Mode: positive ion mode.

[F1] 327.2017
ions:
  116.0707: 10
  120.0809: 3
  128.1069: 3
  133.0860: 100  # C6H13O3+
  134.0893: 3
  136.0757: 8
  177.1122: 17  # C8H17O4+
  183.1496: 8
  211.1443: 4
  212.0916: 5
  213.1236: 8
  236.0918: 10
  239.1490: 4  # C10H23O6+ loss of C4H8O2
  281.1494: 4
  282.0975: 34
  283.1760: 3
  309.1447: 5
  327.2029: 3  # C14H31O8+ (precursor)
Interpretation: Tentatively heptaethylene glycol, OCCOCCOCCOCCOCCOCCOCCO (C14H30O8, [M+H]+). Estimated probability 0.62. RT 2.0 min.
Chance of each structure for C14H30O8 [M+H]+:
heptaethylene glycol, OCCOCCOCCOCCOCCOCCOCCO, p=62%
not listed, p=38%

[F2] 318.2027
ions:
  114.0915: 4
  132.1020: 4  # C6H14NO2+
  148.0606: 2
  159.1130: 100  # C7H15N2O2+
  160.1162: 4
  173.1286: 42  # C8H17N2O2+
  174.1320: 2
  187.1079: 20  # C8H15N2O3+
  201.1235: 6  # C9H17N2O3+
  231.1706: 3
Interpretation: Ion C14H28N3O5+, likely [M+H]+ of C14H27N3O5; structure open. Class: Carboxylic acids and derivatives. Estimated probability 1.00. RT 2.0 min.
Chance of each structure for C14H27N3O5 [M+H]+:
Ser-Val-Leu, CC(C)CC(NC(=O)C(NC(=O)C(N)CO)C(C)C)C(=O)O, p=25%
Ser-Val-Ile, CCC(C)C(NC(=O)C(NC(=O)C(N)CO)C(C)C)C(=O)O, p=12%
not listed, p=63%

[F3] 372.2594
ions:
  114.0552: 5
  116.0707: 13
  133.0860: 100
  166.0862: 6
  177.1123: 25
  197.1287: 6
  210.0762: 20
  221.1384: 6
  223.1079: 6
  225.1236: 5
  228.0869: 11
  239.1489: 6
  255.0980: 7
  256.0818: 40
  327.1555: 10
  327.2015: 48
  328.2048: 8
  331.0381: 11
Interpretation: Losses from the precursor: C2H7N to 327.2015. Low-mass fragments fit 133.0860 C6H13O3+, 116.0707 C5H10NO2+. Commonly read as 133.0860 (polyethylene glycol unit), though other structures fit. RT 2.0 min.

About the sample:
Organism: Mucilaginibacter sp. OK098
Mass spectrometer: Q Exactive
Extract: methanol-water (1:1)
Method: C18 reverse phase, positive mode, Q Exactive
Medium: R2A
Strain: Mucilaginibacter sp. OK098
Material: culture supernatant
Data set: Populus trees 153 microbial isolates
MassIVE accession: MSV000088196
